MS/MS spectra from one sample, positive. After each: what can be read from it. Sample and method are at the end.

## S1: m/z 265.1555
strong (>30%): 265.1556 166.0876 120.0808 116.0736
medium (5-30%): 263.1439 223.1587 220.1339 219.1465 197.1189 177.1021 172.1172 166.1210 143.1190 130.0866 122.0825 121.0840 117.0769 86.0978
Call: Likely formula C14H20N2O3 ([M+H]+, ion C14H21N2O3+). Class: Carboxylic acids and derivatives. RT = 2.2 min.
Ranked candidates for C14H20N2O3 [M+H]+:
  2-(5-aminopentanoylamino)-3-phenylpropanoic acid, NCCCCC(=O)NC(Cc1ccccc1)C(=O)O 27%
  Valylphenylalanine, CC(C)C(N)C(=O)NC(Cc1ccccc1)C(=O)O 17%
  Phenamide, CC(C)(N)CC(=O)NC(Cc1ccccc1)C(=O)O 3%
  not listed 53%
Fragment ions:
  86.0978 C5H12N+
  120.0808 C8H10N+
  130.0866 C6H12NO2+
  143.1190 C7H15N2O+
  166.0876 C9H12NO2+ (C5H9NO lost)
  177.1021 C10H13N2O+ (C4H8O2 lost)
  197.1189 C11H17O3+ (C3H4N2 lost)
  220.1339 C13H18NO2+ (CH3NO lost)
  223.1587 C13H21NO2+•
  265.1556 C14H21N2O3+ precursor

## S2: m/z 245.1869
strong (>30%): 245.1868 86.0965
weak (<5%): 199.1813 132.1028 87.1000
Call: Tentatively H-Leu-Ile-OH, CCC(C)C(NC(=O)C(N)CC(C)C)C(=O)O or a related isomer (C12H24N2O3, [M+H]+). Class: Carboxylic acids and derivatives. RT = 2.3 min.
Ranked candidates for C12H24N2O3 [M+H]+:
  Isoleucylisoleucine, CCC(C)C(N)C(=O)NC(C(=O)O)C(C)CC 6%
  Leucylleucine, CC(C)CC(N)C(=O)NC(CC(C)C)C(=O)O 5%
  H-Leu-Ile-OH, CCC(C)C(NC(=O)C(N)CC(C)C)C(=O)O 5%
  H-Ile-Leu-OH, CCC(C)C(N)C(=O)NC(CC(C)C)C(=O)O 4%
  not listed 80%
Fragment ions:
  86.0965 C5H12N+
  245.1868 C12H25N2O3+ precursor

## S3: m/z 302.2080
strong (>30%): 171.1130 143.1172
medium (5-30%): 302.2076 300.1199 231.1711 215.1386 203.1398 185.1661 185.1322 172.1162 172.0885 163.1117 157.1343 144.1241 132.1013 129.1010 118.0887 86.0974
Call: Likely formula C14H27N3O4 ([M+H]+, ion C14H28N3O4+). A better scan would help confirm this. RT = 2.3 min.
Ranked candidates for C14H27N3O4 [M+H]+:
  Gly-Ile-Leu, CCC(C)C(NC(=O)CN)C(=O)NC(CC(C)C)C(=O)O 4%
  Ala-Val-Leu, CC(C)CC(NC(=O)C(NC(=O)C(C)N)C(C)C)C(=O)O 3%
  Ala-Ile-Val, CCC(C)C(NC(=O)C(C)N)C(=O)NC(C(=O)O)C(C)C 3%
  Ala-Leu-Val, CC(C)CC(NC(=O)C(C)N)C(=O)NC(C(=O)O)C(C)C 3%
  Gly-Ile-Ile, CCC(C)C(NC(=O)C(NC(=O)CN)C(C)CC)C(=O)O 3%
  not listed 84%
Fragment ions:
  86.0974 C5H12N+
  157.1343 C8H17N2O+
  163.1117 C11H15O+
  171.1130 C8H15N2O2+
  185.1661 C10H21N2O+
  203.1398 C9H19N2O3+ (C5H9NO lost)
  231.1711 C11H23N2O3+ (C3H5NO lost)
  302.2076 C14H28N3O4+ precursor

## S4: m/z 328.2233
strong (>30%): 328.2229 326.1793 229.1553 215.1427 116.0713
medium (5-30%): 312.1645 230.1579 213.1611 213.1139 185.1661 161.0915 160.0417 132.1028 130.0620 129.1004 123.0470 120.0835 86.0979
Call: Ion formula probably C16H30N3O4+. RT = 2.3 min

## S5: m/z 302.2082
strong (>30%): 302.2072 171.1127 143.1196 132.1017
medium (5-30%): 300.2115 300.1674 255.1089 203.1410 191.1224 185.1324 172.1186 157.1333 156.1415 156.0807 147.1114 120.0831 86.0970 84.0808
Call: Likely formula C14H27N3O4 ([M+H]+, ion C14H28N3O4+). A better scan would help confirm this. RT = 2.3 min.
Ranked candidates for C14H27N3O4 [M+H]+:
  Ala-Leu-Val, CC(C)CC(NC(=O)C(C)N)C(=O)NC(C(=O)O)C(C)C 16%
  Ala-Ile-Val, CCC(C)C(NC(=O)C(C)N)C(=O)NC(C(=O)O)C(C)C 8%
  Ala-Val-Leu, CC(C)CC(NC(=O)C(NC(=O)C(C)N)C(C)C)C(=O)O 3%
  not listed 73%
Fragment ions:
  84.0808 C5H10N+
  86.0970 C5H12N+
  132.1017 C6H14NO2+
  156.0807 C11H10N+
  171.1127 C8H15N2O2+
  203.1410 C9H19N2O3+ (C5H9NO lost)
  302.2072 C14H28N3O4+ precursor

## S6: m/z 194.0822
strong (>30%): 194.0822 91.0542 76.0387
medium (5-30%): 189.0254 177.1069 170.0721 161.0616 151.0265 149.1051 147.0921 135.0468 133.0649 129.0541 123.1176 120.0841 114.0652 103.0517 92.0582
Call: Tentatively Phenylacetylglycine, O=C(O)CNC(=O)Cc1ccccc1 (C10H11NO3, [M+H]+). RT = 2.3 min.
Ranked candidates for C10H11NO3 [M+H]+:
  Phenylacetylglycine, O=C(O)CNC(=O)Cc1ccccc1 57%
  not listed 43%
Fragment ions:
  76.0387 C2H6NO2+
  91.0542 C7H7+
  133.0649 C9H9O+ (CH3NO2 lost)
  194.0822 C10H12NO3+ precursor

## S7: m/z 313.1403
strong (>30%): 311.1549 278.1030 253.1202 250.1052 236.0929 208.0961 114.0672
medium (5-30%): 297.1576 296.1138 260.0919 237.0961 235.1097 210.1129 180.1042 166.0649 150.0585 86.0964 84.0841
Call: Mass differences fit NH3 to 296.1138, H2O + NH3 to 278.1030, C2H4O2 to 253.1202. Formula candidates: C14H21N2O6+ (64% of fragment height). The first would be C14H20N2O6 as [M+H]+. If C14H21N2O6+: assigned ions: 296.1138 C14H18NO6+, 278.1030 C14H16NO5+, 260.0919 C14H14NO4+, 253.1202 C12H17N2O4+, 236.0929 C12H14NO4+, 235.1097 C12H15N2O3+, 210.1129 C11H16NO3+, 86.0964 C5H12N+. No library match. RT = 2.3 min

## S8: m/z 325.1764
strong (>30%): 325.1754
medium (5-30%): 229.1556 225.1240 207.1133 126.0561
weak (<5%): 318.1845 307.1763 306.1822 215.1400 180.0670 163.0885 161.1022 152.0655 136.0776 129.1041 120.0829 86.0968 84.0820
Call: Likely formula C16H24N2O5 ([M+H]+, ion C16H25N2O5+). A better scan would help confirm this. RT = 2.3 min.
Fragment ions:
  84.0820 C5H10N+
  86.0968 C5H12N+
  126.0561 C6H8NO2+
  180.0670 C9H10NO3+
  207.1133 C11H15N2O2+
  215.1400 C10H19N2O3+
  225.1240 C11H17N2O3+
  229.1556 C11H21N2O3+ (C5H4O2 lost)
  325.1754 C16H25N2O5+ precursor

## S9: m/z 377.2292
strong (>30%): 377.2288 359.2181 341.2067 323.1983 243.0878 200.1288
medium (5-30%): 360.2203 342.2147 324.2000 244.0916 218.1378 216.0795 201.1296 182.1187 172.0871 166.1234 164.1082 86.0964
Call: Likely formula C17H32N2O7 ([M+H]+, ion C17H33N2O7+). RT = 2.3 min.
Fragment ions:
  86.0964 C5H12N+
  164.1082 C10H14NO+
  166.1234 C10H16NO+
  182.1187 C10H16NO2+
  200.1288 C10H18NO3+
  323.1983 C17H27N2O4+ (3 H2O lost)
  359.2181 C17H31N2O6+ (H2O lost)
  377.2288 C17H33N2O7+ precursor

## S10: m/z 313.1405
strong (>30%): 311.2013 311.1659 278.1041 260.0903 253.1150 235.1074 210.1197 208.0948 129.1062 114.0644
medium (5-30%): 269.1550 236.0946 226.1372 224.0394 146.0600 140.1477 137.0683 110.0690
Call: Ion formula probably C14H21N2O6+. A better scan would help confirm this. RT = 2.3 min

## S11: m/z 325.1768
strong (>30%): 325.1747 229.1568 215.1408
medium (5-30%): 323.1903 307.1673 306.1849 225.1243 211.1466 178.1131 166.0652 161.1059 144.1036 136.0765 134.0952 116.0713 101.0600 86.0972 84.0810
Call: Mass differences fit H2O to 307.1673. Formula candidates: C16H25N2O5+ (69% of fragment height). The first would be C16H24N2O5 as [M+H]+. If C16H25N2O5+: fragments: 307.1673 C16H23N2O4+, 229.1568 C11H21N2O3+, 225.1243 C11H17N2O3+, 215.1408 C10H19N2O3+, 166.0652 C12H8N+, 144.1036 C7H14NO2+, 136.0765 C8H10NO+, 116.0713 C5H10NO2+, 101.0600 C5H9O2+, 86.0972 C5H12N+, 84.0810 C5H10N+. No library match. RT = 2.4 min

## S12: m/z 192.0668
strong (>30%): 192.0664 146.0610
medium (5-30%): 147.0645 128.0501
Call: Ion formula probably C10H10NO3+. A better scan would help confirm this. RT = 2.4 min.
Ranked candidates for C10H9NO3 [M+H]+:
  (2-oxo-2,3-dihydro-1H-indol-3-yl)acetic acid, O=C(O)CC1C(O)=Nc2ccccc21 12%
  3-oxo-2,4-dihydro-1H-quinoline-2-carboxylic acid, O=C(O)C1Nc2ccccc2CC1=O 3%
  not listed 85%
Fragment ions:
  128.0501 C9H6N+ (CH2O2 + H2O lost)
  146.0610 C9H8NO+ (CH2O2 lost)
  192.0664 C10H10NO3+ precursor

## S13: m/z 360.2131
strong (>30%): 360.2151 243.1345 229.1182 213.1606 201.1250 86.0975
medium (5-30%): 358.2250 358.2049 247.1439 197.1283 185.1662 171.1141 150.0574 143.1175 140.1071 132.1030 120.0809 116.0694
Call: Likely formula C16H29N3O6 ([M+H]+, ion C16H30N3O6+). A better scan would help confirm this. RT = 2.4 min.
Fragment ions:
  86.0975 C5H12N+
  120.0809 C8H10N+
  132.1030 C6H14NO2+
  140.1071 C8H14NO+
  171.1141 C8H15N2O2+
  185.1662 C10H21N2O+
  201.1250 C9H17N2O3+
  213.1606 C11H21N2O2+
  229.1182 C10H17N2O4+
  243.1345 C11H19N2O4+
  247.1439 C14H19N2O2+
  360.2151 C16H30N3O6+ precursor

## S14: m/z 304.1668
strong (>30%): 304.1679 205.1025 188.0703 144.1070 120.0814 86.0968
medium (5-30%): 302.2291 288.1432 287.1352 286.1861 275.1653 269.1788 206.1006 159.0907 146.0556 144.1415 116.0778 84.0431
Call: Ion formula probably C16H22N3O3+. RT = 2.4 min

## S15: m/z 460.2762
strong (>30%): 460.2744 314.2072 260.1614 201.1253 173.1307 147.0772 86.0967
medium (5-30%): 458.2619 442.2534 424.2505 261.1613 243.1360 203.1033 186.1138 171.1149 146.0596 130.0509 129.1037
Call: Low-mass fragments fit 147.0772 C5H11N2O3+, 130.0509 C5H8NO3+, 129.1037 C6H13N2O+, 86.0967 C5H12N+. Commonly read as 86.0967 (leucine or isoleucine immonium), though other structures fit. No formula scored well. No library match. RT = 2.4 min

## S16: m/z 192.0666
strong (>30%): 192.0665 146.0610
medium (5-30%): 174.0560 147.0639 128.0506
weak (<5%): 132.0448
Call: [M+H]+ of C10H9NO3, probably (2-oxo-2,3-dihydro-1H-indol-3-yl)acetic acid, O=C(O)CC1C(O)=Nc2ccccc21. Class: Indoles and derivatives. RT = 2.4 min.
Ranked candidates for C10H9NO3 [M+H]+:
  (2-oxo-2,3-dihydro-1H-indol-3-yl)acetic acid, O=C(O)CC1C(O)=Nc2ccccc21 78%
  4-hydroxy-1,2-dihydroquinoline-2-carboxylic acid, O=C(O)C1C=C(O)c2ccccc2N1 3%
  not listed 19%
Fragment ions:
  128.0506 C9H6N+ (CH2O2 + H2O lost)
  146.0610 C9H8NO+ (CH2O2 lost)
  174.0560 C10H8NO2+ (H2O lost)
  192.0665 C10H10NO3+ precursor

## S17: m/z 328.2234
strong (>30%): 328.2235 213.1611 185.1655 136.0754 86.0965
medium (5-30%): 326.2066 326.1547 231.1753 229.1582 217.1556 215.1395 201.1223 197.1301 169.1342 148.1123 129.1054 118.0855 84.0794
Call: Ion formula probably C16H30N3O4+. RT = 2.4 min.
Ranked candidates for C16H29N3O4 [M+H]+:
  Leu-Val-Pro, CC(C)CC(N)C(=O)NC(C(=O)N1CCCC1C(=O)O)C(C)C 7%
  Pro-Val-Ile, CCC(C)C(NC(=O)C(NC(=O)C1CCCN1)C(C)C)C(=O)O 6%
  Ile-Val-Pro, CCC(C)C(N)C(=O)NC(C(=O)N1CCCC1C(=O)O)C(C)C 6%
  not listed 81%
Fragment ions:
  86.0965 C5H12N+
  136.0754 C8H10NO+
  148.1123 C10H14N+
  169.1342 C9H17N2O+
  185.1655 C10H21N2O+
  197.1301 C10H17N2O2+
  213.1611 C11H21N2O2+
  215.1395 C10H19N2O3+
  217.1556 C10H21N2O3+
  229.1582 C14H19N3+•
  231.1753 C14H21N3+•
  328.2235 C16H30N3O4+ precursor

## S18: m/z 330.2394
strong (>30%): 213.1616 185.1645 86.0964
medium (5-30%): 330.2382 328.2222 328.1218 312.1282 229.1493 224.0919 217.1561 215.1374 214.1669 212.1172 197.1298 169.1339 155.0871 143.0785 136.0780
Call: Likely formula C16H31N3O4 ([M+H]+, ion C16H32N3O4+). A better scan would help confirm this. RT = 2.4 min.
Ranked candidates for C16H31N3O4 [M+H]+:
  Ile-Val-Val, CCC(C)C(N)C(=O)NC(C(=O)NC(C(=O)O)C(C)C)C(C)C 22%
  Leu-Val-Val, CC(C)CC(N)C(=O)NC(C(=O)NC(C(=O)O)C(C)C)C(C)C 9%
  Val-Ile-Val, CCC(C)C(NC(=O)C(N)C(C)C)C(=O)NC(C(=O)O)C(C)C 6%
  Val-Leu-Val, CC(C)CC(NC(=O)C(N)C(C)C)C(=O)NC(C(=O)O)C(C)C 4%
  not listed 59%
Fragment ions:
  86.0964 C5H12N+
  155.0871 C12H11+
  169.1339 C9H17N2O+
  197.1298 C10H17N2O2+
  213.1616 C11H21N2O2+
  217.1561 C10H21N2O3+
  330.2382 C16H32N3O4+ precursor

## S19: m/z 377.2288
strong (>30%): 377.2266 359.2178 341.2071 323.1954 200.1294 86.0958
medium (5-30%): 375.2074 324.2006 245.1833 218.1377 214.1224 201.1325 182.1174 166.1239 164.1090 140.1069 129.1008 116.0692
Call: Likely formula C17H32N2O7 ([M+H]+, ion C17H33N2O7+). A better scan would help confirm this. RT = 2.5 min.
Fragment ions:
  140.1069 C8H14NO+
  166.1239 C10H16NO+
  200.1294 C10H18NO3+
  341.2071 C17H29N2O5+ (2 H2O lost)
  359.2178 C17H31N2O6+ (H2O lost)
  377.2266 C17H33N2O7+ precursor

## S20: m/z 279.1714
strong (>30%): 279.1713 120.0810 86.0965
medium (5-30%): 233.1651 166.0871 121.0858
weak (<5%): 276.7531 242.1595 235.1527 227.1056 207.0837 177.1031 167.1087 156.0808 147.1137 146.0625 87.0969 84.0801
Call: Tentatively H-Leu-Phe-OH, CC(C)CC(N)C(=O)NC(Cc1ccccc1)C(=O)O or a related isomer (C15H22N2O3, [M+H]+). Class: Carboxylic acids and derivatives. RT = 2.5 min.
Ranked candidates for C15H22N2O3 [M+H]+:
  H-Leu-Phe-OH, CC(C)CC(N)C(=O)NC(Cc1ccccc1)C(=O)O 51%
  H-Ile-Phe, CCC(C)C(N)C(=O)NC(Cc1ccccc1)C(=O)O 6%
  not listed 43%
Fragment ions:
  86.0965 C5H12N+
  120.0810 C8H10N+
  166.0871 C9H12NO2+
  233.1651 C14H21N2O+ (CH2O2 lost)
  279.1713 C15H23N2O3+ precursor

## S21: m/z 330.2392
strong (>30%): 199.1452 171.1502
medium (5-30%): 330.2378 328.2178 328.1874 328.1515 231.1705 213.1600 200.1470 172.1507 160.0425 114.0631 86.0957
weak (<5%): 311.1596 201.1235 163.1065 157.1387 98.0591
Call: Likely formula C16H31N3O4 ([M+H]+, ion C16H32N3O4+). A better scan would help confirm this. RT = 2.5 min.
Ranked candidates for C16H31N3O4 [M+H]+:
  Ile-Val-Val, CCC(C)C(N)C(=O)NC(C(=O)NC(C(=O)O)C(C)C)C(C)C 7%
  Leu-Val-Val, CC(C)CC(N)C(=O)NC(C(=O)NC(C(=O)O)C(C)C)C(C)C 5%
  not listed 88%
Fragment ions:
  171.1502 C9H19N2O+
  199.1452 C10H19N2O2+
  201.1235 C9H17N2O3+
  213.1600 C11H21N2O2+
  231.1705 C11H23N2O3+ (C5H9NO lost)
  330.2378 C16H32N3O4+ precursor

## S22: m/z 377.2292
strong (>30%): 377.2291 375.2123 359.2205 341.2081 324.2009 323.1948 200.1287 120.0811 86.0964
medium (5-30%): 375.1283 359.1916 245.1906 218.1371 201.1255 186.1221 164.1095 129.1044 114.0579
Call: Likely formula C17H32N2O7 ([M+H]+, ion C17H33N2O7+). A better scan would help confirm this. RT = 2.5 min.
Fragment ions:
  86.0964 C5H12N+
  120.0811 C8H10N+
  200.1287 C10H18NO3+
  201.1255 C9H17N2O3+
  341.2081 C17H29N2O5+ (2 H2O lost)
  359.2205 C17H31N2O6+ (H2O lost)
  377.2291 C17H33N2O7+ precursor

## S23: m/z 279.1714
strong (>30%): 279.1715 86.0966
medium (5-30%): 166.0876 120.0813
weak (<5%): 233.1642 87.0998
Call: Tentatively H-Leu-Phe-OH, CC(C)CC(N)C(=O)NC(Cc1ccccc1)C(=O)O or a related isomer (C15H22N2O3, [M+H]+). Class: Carboxylic acids and derivatives. RT = 2.5 min.
Ranked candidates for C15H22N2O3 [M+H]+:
  H-Leu-Phe-OH, CC(C)CC(N)C(=O)NC(Cc1ccccc1)C(=O)O 52%
  H-Ile-Phe, CCC(C)C(N)C(=O)NC(Cc1ccccc1)C(=O)O 6%
  not listed 42%
Fragment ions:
  86.0966 C5H12N+
  120.0813 C8H10N+
  166.0876 C9H12NO2+
  279.1715 C15H23N2O3+ precursor

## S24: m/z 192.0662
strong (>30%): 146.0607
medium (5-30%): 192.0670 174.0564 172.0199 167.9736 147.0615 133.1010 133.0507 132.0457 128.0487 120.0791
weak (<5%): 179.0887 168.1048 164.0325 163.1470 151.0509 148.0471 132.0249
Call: [M+H]+ of C10H9NO3, probably (2-oxo-2,3-dihydro-1H-indol-3-yl)acetic acid, O=C(O)CC1C(O)=Nc2ccccc21. Class: Indoles and derivatives. A better scan would help confirm this. RT = 2.5 min.
Ranked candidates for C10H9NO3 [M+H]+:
  (2-oxo-2,3-dihydro-1H-indol-3-yl)acetic acid, O=C(O)CC1C(O)=Nc2ccccc21 72%
  4-hydroxy-1,2-dihydroquinoline-2-carboxylic acid, O=C(O)C1C=C(O)c2ccccc2N1 3%
  not listed 25%
Fragment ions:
  132.0457 C8H6NO+ from *C1C(O)=Nc2ccccc21
  146.0607 C9H8NO+ (CH2O2 lost)
  174.0564 C10H8NO2+ (H2O lost)
  192.0670 C10H10NO3+ precursor

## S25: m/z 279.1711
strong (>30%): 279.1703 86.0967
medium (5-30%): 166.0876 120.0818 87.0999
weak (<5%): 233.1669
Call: Tentatively H-Leu-Phe-OH, CC(C)CC(N)C(=O)NC(Cc1ccccc1)C(=O)O or a related isomer (C15H22N2O3, [M+H]+). Class: Carboxylic acids and derivatives. RT = 2.5 min.
Ranked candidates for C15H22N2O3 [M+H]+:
  H-Leu-Phe-OH, CC(C)CC(N)C(=O)NC(Cc1ccccc1)C(=O)O 52%
  H-Ile-Phe, CCC(C)C(N)C(=O)NC(Cc1ccccc1)C(=O)O 6%
  not listed 42%
Fragment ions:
  86.0967 C5H12N+
  120.0818 C8H10N+
  166.0876 C9H12NO2+
  279.1703 C15H23N2O3+ precursor

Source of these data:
Organism or sample type: Mus musculus
MS platform: maXis
Sample: material: feces; antibiotics: none; treatment: normal chow diet; health: FVB none; strain: FVB; method: reverse phase C18, ESI positive, maXis Impact HD; time: 5 months; extract: ethanol-water (9:1)
Study: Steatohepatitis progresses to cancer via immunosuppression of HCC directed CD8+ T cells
